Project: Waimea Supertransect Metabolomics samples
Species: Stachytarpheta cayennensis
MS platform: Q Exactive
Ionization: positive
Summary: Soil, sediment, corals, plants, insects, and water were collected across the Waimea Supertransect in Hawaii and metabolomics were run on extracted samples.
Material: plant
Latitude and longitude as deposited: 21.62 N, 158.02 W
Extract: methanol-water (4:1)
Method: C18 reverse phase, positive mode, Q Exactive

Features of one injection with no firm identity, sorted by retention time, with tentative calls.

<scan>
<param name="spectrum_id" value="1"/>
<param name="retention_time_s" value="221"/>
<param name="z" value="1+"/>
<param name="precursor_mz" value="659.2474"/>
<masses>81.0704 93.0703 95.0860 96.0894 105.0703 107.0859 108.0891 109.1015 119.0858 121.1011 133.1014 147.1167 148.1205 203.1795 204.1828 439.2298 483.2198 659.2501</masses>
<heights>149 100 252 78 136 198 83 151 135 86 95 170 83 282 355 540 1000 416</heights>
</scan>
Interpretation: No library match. Formula: undetermined. By mass alone: 147.1167 C11H15+, 133.1014 C10H13+, 121.1011 C9H13+, 119.0858 C9H11+, 109.1015 C8H13+, 107.0859 C8H11+, 105.0703 C8H9+, 95.0860 C7H11+, 93.0703 C7H9+, 81.0704 C6H9+.

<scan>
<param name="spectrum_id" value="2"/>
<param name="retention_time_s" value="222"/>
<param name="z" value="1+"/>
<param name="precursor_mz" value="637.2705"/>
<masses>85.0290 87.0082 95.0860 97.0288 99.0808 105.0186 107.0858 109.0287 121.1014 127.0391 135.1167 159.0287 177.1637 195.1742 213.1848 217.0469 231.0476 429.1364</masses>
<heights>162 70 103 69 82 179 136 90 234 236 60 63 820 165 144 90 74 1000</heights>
<label>"C4H5O2+" "C3H3O3+" "C7H11+" "C5H5O2+" "C6H11O+" "C3H5O4+" "C8H11+" "C6H5O2+" "C9H13+" "C6H7O3+" "C10H15+" "C6H7O5+" "C13H21+" "C13H23O+" "C13H25O2+" "" "" ""</label>
</scan>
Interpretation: Ion formula C28H45O16+; adduct and structure open. This ion alone may not settle the call.

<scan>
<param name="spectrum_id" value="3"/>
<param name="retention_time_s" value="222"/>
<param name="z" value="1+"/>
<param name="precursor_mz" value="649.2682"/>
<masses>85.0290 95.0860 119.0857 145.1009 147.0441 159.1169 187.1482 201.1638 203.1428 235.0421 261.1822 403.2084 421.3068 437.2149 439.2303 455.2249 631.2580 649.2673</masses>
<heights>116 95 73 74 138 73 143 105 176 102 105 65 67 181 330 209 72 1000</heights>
<label>"C4H5O2+" "C7H11+" "C9H11+" "C11H13+" "C9H7O2+" "C12H15+" "C14H19+" "C15H21+" "C14H19O+" "C6H12NaO8+" "C15H26NaO2+" "C21H32NaO6+" "" "C21H34NaO8+" "C21H36NaO8+" "C21H36NaO9+" "C27H44NaO15+ loss of H2O" "C27H46NaO16+ precursor"</label>
</scan>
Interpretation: Ion formula probably C27H46NaO16+. A better scan would help confirm this.

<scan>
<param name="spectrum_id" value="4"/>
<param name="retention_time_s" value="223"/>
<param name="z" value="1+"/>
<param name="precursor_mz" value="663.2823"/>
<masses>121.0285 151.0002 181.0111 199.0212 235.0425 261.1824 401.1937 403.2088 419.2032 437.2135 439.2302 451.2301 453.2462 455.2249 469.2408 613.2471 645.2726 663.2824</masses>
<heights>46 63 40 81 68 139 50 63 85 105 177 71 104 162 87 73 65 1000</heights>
<label>"C7H5O2+" "C5H4NaO4+" "C6H6NaO5+" "C6H8NaO6+" "C6H12NaO8+" "C15H26NaO2+" "" "C21H32NaO6+" "C21H32NaO7+" "C21H34NaO8+" "C21H36NaO8+" "C22H36NaO8+" "C22H38NaO8+" "C21H36NaO9+" "C22H38NaO9+" "" "C28H46NaO15+ loss of H2O" "C28H48NaO16+ precursor"</label>
</scan>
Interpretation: Ion formula probably C28H48NaO16+. This ion alone may not settle the call.

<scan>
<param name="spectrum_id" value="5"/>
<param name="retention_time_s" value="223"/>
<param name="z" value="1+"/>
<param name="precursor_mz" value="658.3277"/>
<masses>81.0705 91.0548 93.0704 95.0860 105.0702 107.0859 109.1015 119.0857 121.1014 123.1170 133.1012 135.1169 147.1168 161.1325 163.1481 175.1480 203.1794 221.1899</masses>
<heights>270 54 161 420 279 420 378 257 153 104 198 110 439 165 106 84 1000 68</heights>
<label>"C6H9+" "C7H7+" "C7H9+" "C7H11+" "C8H9+" "C8H11+" "C8H13+" "C9H11+" "C9H13+" "C9H15+" "C10H13+" "C10H15+" "C11H15+" "C12H17+" "C12H19+" "C13H19+" "C15H23+" "C15H25O+"</label>
</scan>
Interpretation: Ion formula probably C28H52NO16+.

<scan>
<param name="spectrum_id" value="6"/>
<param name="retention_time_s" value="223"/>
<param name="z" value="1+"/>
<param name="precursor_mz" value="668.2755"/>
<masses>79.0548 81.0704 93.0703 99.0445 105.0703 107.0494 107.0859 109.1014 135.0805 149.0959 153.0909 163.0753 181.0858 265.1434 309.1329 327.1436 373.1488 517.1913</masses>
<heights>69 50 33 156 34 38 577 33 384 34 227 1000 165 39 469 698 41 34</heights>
<label>"C6H7+" "C6H9+" "" "C5H7O2+" "" "" "C8H11+" "" "C9H11O+" "" "C9H13O2+" "C10H11O2+" "C10H13O3+" "" "C16H21O6+" "C16H23O7+" "C17H25O9+" ""</label>
</scan>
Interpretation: Ion C28H46NO17+, likely [M+NH4]+ of C28H42O17; structure open. A better scan would help confirm this.

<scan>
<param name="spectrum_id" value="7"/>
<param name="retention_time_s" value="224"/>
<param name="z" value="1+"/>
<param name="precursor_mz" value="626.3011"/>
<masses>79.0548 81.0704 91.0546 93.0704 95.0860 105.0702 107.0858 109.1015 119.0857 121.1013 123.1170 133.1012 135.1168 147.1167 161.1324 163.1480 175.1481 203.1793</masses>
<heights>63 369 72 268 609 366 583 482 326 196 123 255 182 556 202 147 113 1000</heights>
<label>"C6H7+" "C6H9+" "C7H7+" "C7H9+" "C7H11+" "C8H9+" "C8H11+" "C8H13+" "C9H11+" "C9H13+" "C9H15+" "C10H13+" "C10H15+" "C11H15+" "C12H17+" "C12H19+" "C13H19+" "C15H23+"</label>
</scan>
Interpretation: Ion C27H48NO15+, likely [M+NH4]+ of C27H44O15; structure open.

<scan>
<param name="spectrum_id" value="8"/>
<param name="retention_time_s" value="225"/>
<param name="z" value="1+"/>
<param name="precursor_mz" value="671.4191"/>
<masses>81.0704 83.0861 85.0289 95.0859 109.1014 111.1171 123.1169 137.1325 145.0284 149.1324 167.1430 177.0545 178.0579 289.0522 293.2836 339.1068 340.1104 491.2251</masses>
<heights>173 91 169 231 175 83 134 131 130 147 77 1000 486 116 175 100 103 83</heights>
<label>"C6H9+" "C6H11+" "C4H5O2+" "C7H11+" "C8H13+" "C8H15+" "C9H15+" "C10H17+" "C9H5O2+" "C11H17+" "C11H19O+" "C10H9O3+" "" "" "C20H37O+" "C16H19O8+" "" ""</label>
</scan>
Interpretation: Ion C32H63O14+, likely [M+H]+ of C32H62O14; structure open. A better scan would help confirm this.

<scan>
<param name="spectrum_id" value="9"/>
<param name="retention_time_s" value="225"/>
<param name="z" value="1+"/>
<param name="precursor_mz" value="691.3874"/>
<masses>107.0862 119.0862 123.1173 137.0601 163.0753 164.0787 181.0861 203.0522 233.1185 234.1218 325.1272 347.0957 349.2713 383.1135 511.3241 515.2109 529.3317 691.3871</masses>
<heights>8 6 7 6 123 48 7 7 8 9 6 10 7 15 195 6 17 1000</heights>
<label>"C8H11+" "" "" "" "C10H11O2+" "" "" "" "" "" "" "C12H20NaO10+" "" "" "C26H48NaO8+" "" "" "C32H60NaO14+ precursor"</label>
</scan>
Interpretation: Ion C32H60NaO14+, likely [M+Na]+ of C32H60O14; structure open. This ion alone may not settle the call.

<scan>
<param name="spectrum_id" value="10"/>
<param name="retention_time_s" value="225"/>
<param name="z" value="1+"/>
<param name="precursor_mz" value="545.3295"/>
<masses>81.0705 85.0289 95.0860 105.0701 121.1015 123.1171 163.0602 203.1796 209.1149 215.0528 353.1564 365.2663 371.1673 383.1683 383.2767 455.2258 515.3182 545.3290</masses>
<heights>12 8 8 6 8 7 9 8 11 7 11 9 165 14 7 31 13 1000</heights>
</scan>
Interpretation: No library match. Formula: undetermined. By mass alone: 163.0602 C6H11O5+, 81.0705 C6H9+.

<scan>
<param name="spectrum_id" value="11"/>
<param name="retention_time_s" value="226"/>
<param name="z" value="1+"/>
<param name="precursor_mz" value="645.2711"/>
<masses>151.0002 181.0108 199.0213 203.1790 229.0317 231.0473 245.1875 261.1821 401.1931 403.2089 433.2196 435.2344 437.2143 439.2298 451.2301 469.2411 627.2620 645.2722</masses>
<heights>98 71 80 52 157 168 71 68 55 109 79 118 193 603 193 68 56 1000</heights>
<label>"C5H4NaO4+" "C6H6NaO5+" "C6H8NaO6+" "C15H23+" "C7H10NaO7+" "C7H12NaO7+" "C15H26NaO+" "C15H26NaO2+" "C21H30NaO6+" "C21H32NaO6+" "C22H34NaO7+" "C22H36NaO7+" "C21H34NaO8+" "C21H36NaO8+" "C22H36NaO8+" "C22H38NaO9+" "C28H44NaO14+ loss of H2O" "C28H46NaO15+ precursor"</label>
</scan>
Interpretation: Ion C28H46NaO15+, likely [M+Na]+ of C28H46O15; structure open.

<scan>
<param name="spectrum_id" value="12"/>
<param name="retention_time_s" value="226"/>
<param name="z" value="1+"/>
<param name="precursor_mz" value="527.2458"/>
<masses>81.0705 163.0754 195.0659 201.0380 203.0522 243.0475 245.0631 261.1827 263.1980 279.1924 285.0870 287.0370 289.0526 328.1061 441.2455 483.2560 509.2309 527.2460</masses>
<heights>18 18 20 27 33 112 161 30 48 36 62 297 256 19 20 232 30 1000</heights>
<label>"C6H9+" "C10H11O2+" "C10H11O4+" "C6H10NaO6+" "C6H12NaO6+" "C8H12NaO7+" "C8H14NaO7+" "C15H26NaO2+" "C15H28NaO2+" "C15H28NaO3+" "" "C9H12NaO9+" "C9H14NaO9+" "" "C21H38NaO8+ loss of C3H2O3" "C23H40NaO9+ loss of CO2" "" "C24H40NaO11+ precursor"</label>
</scan>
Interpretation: Ion C24H40NaO11+, likely [M+Na]+ of C24H40O11; structure open.

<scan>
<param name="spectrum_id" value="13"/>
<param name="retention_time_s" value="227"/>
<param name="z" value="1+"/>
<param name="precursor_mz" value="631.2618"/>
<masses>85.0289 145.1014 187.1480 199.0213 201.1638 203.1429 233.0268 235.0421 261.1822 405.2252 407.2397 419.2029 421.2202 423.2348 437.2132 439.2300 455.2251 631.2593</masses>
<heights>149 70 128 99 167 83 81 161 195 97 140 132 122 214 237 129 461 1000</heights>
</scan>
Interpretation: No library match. Formula candidates: C33H40N2NaO9+ 0.17. By mass alone: 145.1014 C11H13+, 85.0289 C4H5O2+.

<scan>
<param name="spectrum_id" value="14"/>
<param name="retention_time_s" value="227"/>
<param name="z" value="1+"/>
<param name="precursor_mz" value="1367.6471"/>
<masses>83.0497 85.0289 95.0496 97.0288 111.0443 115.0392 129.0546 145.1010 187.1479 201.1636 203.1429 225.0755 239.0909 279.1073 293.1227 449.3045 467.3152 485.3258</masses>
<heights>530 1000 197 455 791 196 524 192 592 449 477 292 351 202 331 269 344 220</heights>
<label>"C5H7O+" "C4H5O2+" "C6H7O+" "C5H5O2+" "C6H7O2+" "C5H7O3+" "C6H9O3+" "C11H13+" "C14H19+" "C15H21+" "C14H19O+" "C11H13O5+" "C12H15O5+" "C11H19O8+" "C12H21O8+" "C30H41O3+" "C30H43O4+" "C30H45O5+"</label>
</scan>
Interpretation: Ion formula probably C64H103O31+.

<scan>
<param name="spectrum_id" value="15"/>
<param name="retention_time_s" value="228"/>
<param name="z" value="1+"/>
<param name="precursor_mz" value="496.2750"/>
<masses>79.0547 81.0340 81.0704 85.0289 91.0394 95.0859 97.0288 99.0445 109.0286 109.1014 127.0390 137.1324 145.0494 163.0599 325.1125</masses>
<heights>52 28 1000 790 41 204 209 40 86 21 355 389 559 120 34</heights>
<label>"C6H7+" "" "C6H9+" "C4H5O2+" "C3H7O3+" "C7H11+" "C5H5O2+" "" "C6H5O2+" "" "C6H7O3+" "C10H17+" "C6H9O4+" "C6H11O5+" ""</label>
</scan>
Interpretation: [M+NH4]+ of C22H38O11; a weak lead is Jasminoside N, CC(C)=CCCC(C)=CCOC1OC(COC2OC(CO)C(O)C(O)C2O)C(O)C(O)C1O or something close to it.
Ranked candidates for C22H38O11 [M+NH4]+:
- Jasminoside N, CC(C)=CCCC(C)=CCOC1OC(COC2OC(CO)C(O)C(O)C2O)C(O)C(O)C1O: 0.12
- C=CC(C)(CCC=C(C)C)OC1OC(CO)C(OC2OC(CO)C(O)C(O)C2O)C(O)C1O: 0.09
- CC(C)=CCCC(C)=CCOC1OC(CO)C(OC2OC(CO)C(O)C(O)C2O)C(O)C1O: 0.06
- C=CC(C)(CCC=C(C)C)OC1OC(COC2OC(CO)C(O)C(O)C2O)C(O)C(O)C1O (in silico): 0.03
- other: 0.70

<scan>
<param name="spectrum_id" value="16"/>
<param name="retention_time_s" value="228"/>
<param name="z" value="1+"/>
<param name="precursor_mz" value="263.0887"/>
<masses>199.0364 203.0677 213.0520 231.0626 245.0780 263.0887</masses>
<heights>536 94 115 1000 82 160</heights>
<label>"" "C10H12NaO3+ loss of C2H4O2" "" "C11H12NaO4+ loss of CH4O" "C12H14NaO4+ loss of H2O" "C12H16NaO5+ precursor"</label>
</scan>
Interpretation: Ion formula probably C12H16NaO5+. May be an in-source fragment.

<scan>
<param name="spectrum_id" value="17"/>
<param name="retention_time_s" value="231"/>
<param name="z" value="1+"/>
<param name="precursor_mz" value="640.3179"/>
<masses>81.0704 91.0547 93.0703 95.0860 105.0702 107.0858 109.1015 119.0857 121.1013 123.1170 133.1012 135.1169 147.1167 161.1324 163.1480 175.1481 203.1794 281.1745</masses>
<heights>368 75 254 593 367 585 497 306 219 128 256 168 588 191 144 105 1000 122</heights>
<label>"C6H9+" "C7H7+" "C7H9+" "C7H11+" "C8H9+" "C8H11+" "C8H13+" "C9H11+" "C9H13+" "C9H15+" "C10H13+" "C10H15+" "C11H15+" "C12H17+" "C12H19+" "C13H19+" "C15H23+" "C16H25O4+"</label>
</scan>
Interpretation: Ion C28H50NO15+, likely [M+NH4]+ of C28H46O15; structure open. This ion alone may not settle the call.

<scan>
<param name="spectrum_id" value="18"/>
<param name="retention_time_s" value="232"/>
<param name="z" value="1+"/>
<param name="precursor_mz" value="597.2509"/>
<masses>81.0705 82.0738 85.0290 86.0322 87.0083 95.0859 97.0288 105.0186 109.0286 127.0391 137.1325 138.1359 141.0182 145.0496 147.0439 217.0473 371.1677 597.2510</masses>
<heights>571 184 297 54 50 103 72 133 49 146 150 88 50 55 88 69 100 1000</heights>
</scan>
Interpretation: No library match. Formula: undetermined. By mass alone: 145.0496 C6H9O4+, 137.1325 C10H17+, 127.0391 C6H7O3+, 109.0286 C6H5O2+, 105.0186 C3H5O4+, 97.0288 C5H5O2+, 95.0859 C7H11+, 87.0083 C3H3O3+, 85.0290 C4H5O2+, 81.0705 C6H9+.

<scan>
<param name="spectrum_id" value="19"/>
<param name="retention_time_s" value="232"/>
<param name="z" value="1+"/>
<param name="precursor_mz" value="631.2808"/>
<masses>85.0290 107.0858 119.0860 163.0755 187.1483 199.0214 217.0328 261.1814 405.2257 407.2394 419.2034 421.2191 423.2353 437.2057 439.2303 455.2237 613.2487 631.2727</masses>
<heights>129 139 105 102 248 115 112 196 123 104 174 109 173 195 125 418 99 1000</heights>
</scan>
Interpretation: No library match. Formula: undetermined. By mass alone: 119.0860 C9H11+, 107.0858 C8H11+, 85.0290 C4H5O2+.

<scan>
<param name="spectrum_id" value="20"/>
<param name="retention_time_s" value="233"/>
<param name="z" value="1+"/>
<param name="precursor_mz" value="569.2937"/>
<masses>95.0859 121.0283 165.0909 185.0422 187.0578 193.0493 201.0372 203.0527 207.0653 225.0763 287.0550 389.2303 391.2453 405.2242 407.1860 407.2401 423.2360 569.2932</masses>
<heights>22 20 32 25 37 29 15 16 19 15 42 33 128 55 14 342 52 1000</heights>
<label>"C7H11+" "C7H5O2+" "C10H13O2+" "C6H10NaO5+" "C6H12NaO5+" "C10H9O4+" "C6H10NaO6+" "C6H12NaO6+" "C11H11O4+" "C11H13O5+" "C15H11O6+" "C21H34NaO5+" "C21H36NaO5+" "C21H34NaO6+" "" "C21H36NaO6+" "C21H36NaO7+" "C27H46NaO11+ precursor"</label>
</scan>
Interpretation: Ion C27H46NaO11+, likely [M+Na]+ of C27H46O11; structure open.

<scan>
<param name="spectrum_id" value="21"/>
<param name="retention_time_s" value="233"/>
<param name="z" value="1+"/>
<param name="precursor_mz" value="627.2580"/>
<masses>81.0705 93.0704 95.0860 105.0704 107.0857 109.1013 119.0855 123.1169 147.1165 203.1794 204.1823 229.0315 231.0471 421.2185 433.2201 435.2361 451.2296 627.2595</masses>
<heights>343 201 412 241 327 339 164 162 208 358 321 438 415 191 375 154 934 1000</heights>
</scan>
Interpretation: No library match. Formula candidates: C23H44N2NaO16+ 0.08. By mass alone: 147.1165 C11H15+, 123.1169 C9H15+, 119.0855 C9H11+, 109.1013 C8H13+, 107.0857 C8H11+, 105.0704 C8H9+, 95.0860 C7H11+, 93.0704 C7H9+, 81.0705 C6H9+.

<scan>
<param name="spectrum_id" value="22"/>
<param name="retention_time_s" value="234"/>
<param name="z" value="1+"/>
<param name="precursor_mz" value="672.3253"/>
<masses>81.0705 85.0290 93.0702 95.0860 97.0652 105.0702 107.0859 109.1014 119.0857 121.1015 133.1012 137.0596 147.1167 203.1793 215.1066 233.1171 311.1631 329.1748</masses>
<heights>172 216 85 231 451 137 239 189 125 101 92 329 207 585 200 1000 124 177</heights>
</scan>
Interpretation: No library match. Formula: undetermined. By mass alone: 147.1167 C11H15+, 133.1012 C10H13+, 121.1015 C9H13+, 119.0857 C9H11+, 109.1014 C8H13+, 107.0859 C8H11+, 105.0702 C8H9+, 97.0652 C6H9O+, 95.0860 C7H11+, 93.0702 C7H9+, 85.0290 C4H5O2+, 81.0705 C6H9+.

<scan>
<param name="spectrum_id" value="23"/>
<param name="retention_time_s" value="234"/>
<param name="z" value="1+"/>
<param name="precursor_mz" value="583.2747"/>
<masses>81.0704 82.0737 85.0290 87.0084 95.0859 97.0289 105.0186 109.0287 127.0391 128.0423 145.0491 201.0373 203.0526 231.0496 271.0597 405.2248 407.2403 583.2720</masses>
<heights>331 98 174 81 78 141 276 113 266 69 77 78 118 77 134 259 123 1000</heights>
<label>"C6H9+" "" "C4H5O2+" "C3H3O3+" "C7H11+" "C5H5O2+" "C3H5O4+" "C6H5O2+" "C6H7O3+" "" "C6H9O4+" "C6H10NaO6+" "C6H12NaO6+" "C9H11O7+" "C15H11O5+" "C21H34NaO6+" "C21H36NaO6+" "C27H44NaO12+ precursor"</label>
</scan>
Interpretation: Ion formula probably C27H44NaO12+.

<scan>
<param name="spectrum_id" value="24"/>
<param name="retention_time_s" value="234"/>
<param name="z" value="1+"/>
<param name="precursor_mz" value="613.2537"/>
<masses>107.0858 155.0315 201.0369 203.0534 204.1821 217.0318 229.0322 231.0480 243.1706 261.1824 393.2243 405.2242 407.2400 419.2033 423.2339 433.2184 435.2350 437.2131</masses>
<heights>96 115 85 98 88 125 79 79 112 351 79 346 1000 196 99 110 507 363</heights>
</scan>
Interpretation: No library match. Formula: undetermined. By mass alone: 107.0858 C8H11+.

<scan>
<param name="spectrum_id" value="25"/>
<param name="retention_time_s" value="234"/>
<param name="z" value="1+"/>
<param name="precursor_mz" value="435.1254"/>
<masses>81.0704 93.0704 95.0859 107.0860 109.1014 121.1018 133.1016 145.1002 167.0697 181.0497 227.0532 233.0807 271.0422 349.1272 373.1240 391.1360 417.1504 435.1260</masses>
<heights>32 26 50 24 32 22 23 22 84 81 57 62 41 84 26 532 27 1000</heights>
<label>"C6H9+" "C7H9+" "C7H11+" "C8H11+" "C8H13+" "C9H13+" "C10H13+" "" "C9H11O3+" "C9H9O4+" "C8H12NaO6+" "C13H13O4+" "C9H12NaO8+" "C16H22NaO7+ loss of C3H2O3" "" "C18H24NaO8+ loss of CO2" "" "C19H24NaO10+ precursor"</label>
</scan>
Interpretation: Ion C19H24NaO10+, likely [M+Na]+ of C19H24O10; structure open. A better scan would help confirm this.
Ranked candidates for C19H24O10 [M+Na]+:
- C=CCc1ccc(OC2OC(COC(=O)CC(=O)O)C(O)C(O)C2O)c(OC)c1: 0.36
- other: 0.64
